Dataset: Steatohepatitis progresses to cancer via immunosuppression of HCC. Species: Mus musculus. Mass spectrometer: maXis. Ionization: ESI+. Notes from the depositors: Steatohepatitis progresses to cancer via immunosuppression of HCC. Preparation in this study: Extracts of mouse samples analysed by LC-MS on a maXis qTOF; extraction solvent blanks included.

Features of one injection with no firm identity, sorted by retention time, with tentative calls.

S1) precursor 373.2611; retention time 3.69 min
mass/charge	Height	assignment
86.0943	22
120.0819	8	C8H10N+
122.0587	7
131.1178	6	C6H15N2O+
144.0813	79	C10H10N+
145.0869	11
146.0286	9
146.0967	8	C10H12N+
161.1091	45	C10H13N2+
167.1578	8
180.1427	6
187.1466	6
196.1411	7
213.1600	20	C11H21N2O2+
215.1151	8
274.1897	29	C16H24N3O+
275.1788	9
310.2357	8
371.1682	7
371.2057	10
371.2658	16
373.2639	100	C21H33N4O2+ precursor
C21H33N4O2+; most likely C21H32N4O2 as [M+H]+. No structure assigned. Likely class: Carboxylic acids and derivatives. This scan alone may not settle the call. Confidence 0.88.

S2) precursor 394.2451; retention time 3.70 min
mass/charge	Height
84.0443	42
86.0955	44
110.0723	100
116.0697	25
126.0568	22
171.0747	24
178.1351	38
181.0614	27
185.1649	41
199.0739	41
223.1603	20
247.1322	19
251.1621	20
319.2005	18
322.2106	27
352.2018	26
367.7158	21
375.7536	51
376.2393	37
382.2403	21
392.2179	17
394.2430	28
Fragments with one fitting formula: 126.0568 C6H8NO2+, 116.0697 C5H10NO2+, 86.0955 C5H12N+. Often a marker: 86.0955 (leucine or isoleucine immonium); isomers are possible.

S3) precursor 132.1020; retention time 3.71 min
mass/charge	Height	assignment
86.0955	90	C5H12N+
113.9669	7
122.0197	4
132.1020	100	C6H14NO2+ precursor
[M+H]+ of C6H13NO2; a weak lead is Leucine, CC(C)CC(N)C(=O)O or something close to it. Likely class: Carboxylic acids and derivatives. Confidence 0.60.
Ranked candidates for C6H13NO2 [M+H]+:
- 0.60 Leucine, CC(C)CC(N)C(=O)O
- 0.06 Isoleucine, CCC(C)C(N)C(=O)O
- 0.34 none of these

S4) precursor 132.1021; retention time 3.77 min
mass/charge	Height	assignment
86.0960	82	C5H12N+
87.0990	16
91.0521	6
113.9619	13
132.1021	100	C6H14NO2+ precursor
[M+H]+ of C6H13NO2; a weak lead is Leucine, CC(C)CC(N)C(=O)O or something close to it. Likely class: Carboxylic acids and derivatives. Confidence 0.61.
Ranked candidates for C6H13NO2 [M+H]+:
- 0.61 Leucine, CC(C)CC(N)C(=O)O
- 0.07 Isoleucine, CCC(C)C(N)C(=O)O
- 0.32 none of these

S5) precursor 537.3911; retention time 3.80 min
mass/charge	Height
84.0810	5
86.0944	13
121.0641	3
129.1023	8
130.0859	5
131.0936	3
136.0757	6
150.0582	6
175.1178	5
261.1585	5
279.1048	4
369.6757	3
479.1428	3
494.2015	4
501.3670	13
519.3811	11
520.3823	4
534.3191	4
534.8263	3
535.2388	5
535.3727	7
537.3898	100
Best ion formula, uncertain: C30H53N2O6+.

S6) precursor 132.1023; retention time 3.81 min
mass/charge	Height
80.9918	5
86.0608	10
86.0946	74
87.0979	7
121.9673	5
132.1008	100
Ion formula C6H14NO2+; adduct and structure open. This scan alone may not settle the call.

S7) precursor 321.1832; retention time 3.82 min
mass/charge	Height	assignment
99.0429	10	C5H7O2+
120.0808	13	C8H10N+
126.0923	13	C7H12NO+
136.0782	17
148.0748	12	C9H10NO+
150.0919	51	C9H12NO+
166.0862	26	C9H12NO2+
168.1042	27
178.0889	33
194.0830	30	C10H12NO3+
196.0990	32	C10H14NO3+
197.1062	10
221.1562	10	C14H21O2+
239.1681	9
273.1559	12
275.1768	18	C16H23N2O2+
293.1954	13
301.1555	35
303.1699	45	C17H23N2O3+
304.1763	24
319.1682	34
321.1838	100	C17H25N2O4+ precursor
Best ion formula, uncertain: C17H25N2O4+. Confidence 0.53.

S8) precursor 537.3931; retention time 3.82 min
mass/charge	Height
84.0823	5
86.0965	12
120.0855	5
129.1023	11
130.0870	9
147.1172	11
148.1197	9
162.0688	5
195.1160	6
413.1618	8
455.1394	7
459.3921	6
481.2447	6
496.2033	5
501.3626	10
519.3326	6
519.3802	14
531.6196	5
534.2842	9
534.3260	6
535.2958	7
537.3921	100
Ion formula C30H53N2O6+; adduct and structure open. This scan alone may not settle the call.

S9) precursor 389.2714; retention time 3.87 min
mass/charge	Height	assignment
116.0737	13
119.0812	16
123.0805	27	C8H11O+
135.0805	14	C9H11O+
135.1204	19
149.0978	12	C10H13O+
154.9447	12
173.1335	25	C13H17+
203.0858	12	C16H11+
211.1541	33
212.1175	11
247.1761	24
251.1223	14
260.1779	12
337.2368	14	C20H33O4+
353.2510	74	C24H33O2+
354.2533	21
368.9326	12
371.2596	100	C24H35O3+
372.2560	35
387.2667	14
389.2733	94	C24H37O4+ precursor
Best ion formula, uncertain: C24H37O4+. Likely class: Steroids and steroid derivatives. Confidence 0.84.
Ranked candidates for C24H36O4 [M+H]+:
- 0.25 3,12-Diketocholanic acid, CC(CCC(=O)O)C1CCC2C3CCC4CC(=O)CCC4(C)C3CC(=O)C12C
- 0.75 none of these

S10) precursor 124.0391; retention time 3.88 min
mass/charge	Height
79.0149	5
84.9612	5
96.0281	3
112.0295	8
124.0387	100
Best ion formula, uncertain: C6H6NO2+.

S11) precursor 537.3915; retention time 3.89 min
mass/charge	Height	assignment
84.0790	2
86.0971	2	C5H12N+
118.0872	1	C5H12NO2+
129.1037	4	C6H13N2O+
130.0875	7	C6H12NO2+
147.1140	7	C6H15N2O2+
159.1216	1
173.1377	1
212.1596	1
215.1449	1	C15H19O+
337.2558	3	C17H37O6+
443.8791	1
466.2262	1
483.3544	3
501.3688	13	C30H49N2O4+
502.3626	4
503.3380	1
519.3772	8	C30H51N2O5+
520.3831	4
534.3231	1
535.2659	2
537.3906	100	C30H53N2O6+ precursor
C30H53N2O6+; most likely C30H52N2O6 as [M+H]+. No structure assigned. Likely class: Steroids and steroid derivatives. Confidence 0.77.

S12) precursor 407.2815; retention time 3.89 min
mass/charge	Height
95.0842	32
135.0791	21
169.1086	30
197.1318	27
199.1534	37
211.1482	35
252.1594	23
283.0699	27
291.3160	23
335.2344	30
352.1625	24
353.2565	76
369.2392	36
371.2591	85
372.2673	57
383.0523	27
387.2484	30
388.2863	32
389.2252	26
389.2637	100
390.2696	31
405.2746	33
Best ion formula, uncertain: C24H39O5+. Some main peaks are unassigned, so the spectrum may be mixed.

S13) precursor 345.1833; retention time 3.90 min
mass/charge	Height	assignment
84.0430	3
86.0960	6	C5H12N+
133.1017	3
178.0990	3
202.1233	71	C13H16NO+
203.1284	5
228.1014	6	C14H14NO2+
230.1189	100	C14H16NO2+
231.1198	14
243.1366	3
255.1111	4	C15H15N2O2+
256.0240	4
263.1634	3
265.2563	4
273.1864	4	C18H25O2+
283.0702	4
292.2097	3
299.1759	4
304.2499	3
309.2094	7
328.2503	5
343.1227	4
C19H25N2O4+; most likely C19H24N2O4 as [M+H]+. No structure assigned. Confidence 0.70.
Ranked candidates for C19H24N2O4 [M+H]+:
- 0.16 CC(C)C(NC(=O)C=Cc1ccccc1)C(=O)N1CCCC1C(=O)O
- 0.07 O=C(O)C1CCCN1C(=O)C1CCCN1C(=O)CCc1ccccc1 (in silico)
- 0.77 none of these

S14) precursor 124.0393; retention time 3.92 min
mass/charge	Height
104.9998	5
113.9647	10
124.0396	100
Ion formula C6H6NO2+; adduct and structure open. This scan alone may not settle the call.

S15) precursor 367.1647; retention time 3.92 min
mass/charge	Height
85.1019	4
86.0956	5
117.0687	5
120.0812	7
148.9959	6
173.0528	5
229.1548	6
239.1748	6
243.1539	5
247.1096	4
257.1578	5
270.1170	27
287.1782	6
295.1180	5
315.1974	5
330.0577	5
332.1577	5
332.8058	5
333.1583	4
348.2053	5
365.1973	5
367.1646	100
Best ion formula, uncertain: C19H24N2NaO4+. This scan alone may not settle the call.

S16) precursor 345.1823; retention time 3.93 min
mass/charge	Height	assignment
105.0685	5
131.0469	6	C4H7N2O3+
163.0599	3
200.1125	3
202.1249	59	C13H16NO+
203.1324	10
223.0961	3
227.1210	3
228.1006	3
230.1188	100	C14H16NO2+
231.1218	13
251.1767	4
255.1150	5	C15H15N2O2+
275.2116	3
298.1187	3
299.2721	3
301.1207	20	C16H17N2O4+
302.1219	3
309.0789	4
310.0995	4
311.3057	3
343.2220	3
C19H25N2O4+; most likely C19H24N2O4 as [M+H]+. No structure assigned. Confidence 0.71.
Ranked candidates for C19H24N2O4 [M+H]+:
- 0.16 CC(C)C(NC(=O)C=Cc1ccccc1)C(=O)N1CCCC1C(=O)O
- 0.07 O=C(O)C1CCCN1C(=O)C1CCCN1C(=O)CCc1ccccc1 (in silico)
- 0.77 none of these

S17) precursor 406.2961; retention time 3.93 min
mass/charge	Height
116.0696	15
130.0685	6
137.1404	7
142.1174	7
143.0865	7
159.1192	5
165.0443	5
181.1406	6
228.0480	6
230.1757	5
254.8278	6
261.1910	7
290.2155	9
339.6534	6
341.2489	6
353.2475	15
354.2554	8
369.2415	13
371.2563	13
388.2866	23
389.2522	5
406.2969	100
Best ion formula, uncertain: C24H40NO4+.

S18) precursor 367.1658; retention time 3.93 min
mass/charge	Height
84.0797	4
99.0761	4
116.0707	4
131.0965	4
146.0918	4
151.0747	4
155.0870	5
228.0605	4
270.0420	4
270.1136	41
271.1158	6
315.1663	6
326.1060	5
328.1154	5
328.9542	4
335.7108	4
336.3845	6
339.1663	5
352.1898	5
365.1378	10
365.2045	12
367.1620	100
Best ion formula, uncertain: C19H24N2NaO4+. This scan alone may not settle the call.

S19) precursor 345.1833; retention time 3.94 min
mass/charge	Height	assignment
179.0278	5
188.0131	4
196.1352	5	C11H18NO2+
197.0685	5
202.1251	59
203.1284	18
213.1206	5
214.1328	4
225.0719	4
228.1072	6
230.1174	100	C14H16NO2+
231.1223	16
255.1130	15	C15H15N2O2+
275.2053	6
293.2100	7
297.2178	7
301.1208	10	C16H17N2O4+
302.1273	5
311.1694	4
311.2280	5
343.1675	5
345.1848	11	C19H25N2O4+ precursor
Best ion formula, uncertain: C19H25N2O4+. Confidence 0.65.

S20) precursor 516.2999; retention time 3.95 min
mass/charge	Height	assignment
120.0828	14	C5H14NS+
126.0218	24	C2H8NO3S+
130.0521	12
136.0784	16	C5H14NOS+
159.1184	8	C12H15+
172.1167	9	C9H18NS+
175.1118	13	C12H15O+
208.0593	11	C10H10NO4+
209.1159	9	C12H17O3+
227.1830	12	C14H27S+
293.2089	13	C18H29O3+
319.2344	8
337.2578	17
355.2709	18
462.2712	93	C26H40NO4S+
463.2808	9
480.2220	17
480.2785	100	C26H42NO5S+
481.2762	24
482.2771	12
495.3104	10
498.2919	19	C26H44NO6S+
[M+H]+ of C26H45NO7S; a weak lead is Taurocholic acid, CC(CCC(=O)NCCS(=O)(=O)O)C1CCC2C3C(O)CC4CC(O)CCC4(C)C3CC(O)C12C or something close to it. Likely class: Steroids and steroid derivatives. Confidence 0.56.
Ranked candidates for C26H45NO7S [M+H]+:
- 0.18 taurohyocholic acid, CC(CCC(=O)NCCS(=O)(=O)O)C1CCC2C3C(O)C(O)C4CC(O)CCC4(C)C3CCC12C
- 0.08 CC(CCC(=O)NCCS(=O)(=O)O)C1CCC2C3(O)CCC4CC(O)CCC4(C)C3CC(O)C12C
- 0.04 Taurocholic acid, CC(CCC(=O)NCCS(=O)(=O)O)C1CCC2C3C(O)CC4CC(O)CCC4(C)C3CC(O)C12C
- 0.70 none of these

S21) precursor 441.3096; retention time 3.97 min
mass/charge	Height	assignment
86.0960	6	C5H12N+
120.0810	7	C8H10N+
126.9386	4
129.1022	4	C6H13N2O+
159.0902	5
177.1249	3
193.1281	5	C6H17N4O3+
199.1801	6	C11H23N2O+
215.1421	100
216.1378	6	C14H18NO+
227.1748	4
244.1727	3
246.1731	3
255.0945	3
357.1869	4
358.6580	3
366.1679	3
371.2569	3
435.6831	5
439.1752	23
439.2316	9
441.3124	20	C22H41N4O5+ precursor
C22H41N4O5+; most likely C22H40N4O5 as [M+H]+. No structure assigned. Likely class: Polypeptides. This scan alone may not settle the call. Confidence 0.93.

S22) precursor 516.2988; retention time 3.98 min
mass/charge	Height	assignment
86.0957	10	C5H12N+
126.0234	40	C2H8NO3S+
130.0523	10
137.0461	10	C4H9O5+
147.1199	12	C8H19S+
159.1171	12	C12H15+
177.1318	10	C9H21OS+
183.1221	14	C11H19S+
199.1553	14
319.2429	15
337.2511	19	C24H33O+
355.2632	33	C24H35O2+
357.1204	10
361.2310	11
425.2521	11	C23H37O7+
462.2680	68	C26H40NO4S+
463.2695	33
480.2783	100	C26H42NO5S+
481.2888	46
498.2932	26	C26H44NO6S+
514.7534	11
516.3056	16	C26H46NO7S+ precursor
Tentatively taurohyocholic acid, CC(CCC(=O)NCCS(=O)(=O)O)C1CCC2C3C(O)C(O)C4CC(O)CCC4(C)C3CCC12C (C26H45NO7S, [M+H]+). Likely class: Steroids and steroid derivatives. Confidence 0.52.
Ranked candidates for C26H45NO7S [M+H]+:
- 0.52 taurohyocholic acid, CC(CCC(=O)NCCS(=O)(=O)O)C1CCC2C3C(O)C(O)C4CC(O)CCC4(C)C3CCC12C
- 0.07 CC(CCC(=O)NCCS(=O)(=O)O)C1CCC2C3CC(O)C4CC(O)CCC4(C)C3CC(O)C12C
- 0.05 CC(CCC(=O)NCCS(=O)(=O)O)C1CCC2C3(O)CCC4CC(O)CCC4(C)C3CC(O)C12C
- 0.36 none of these
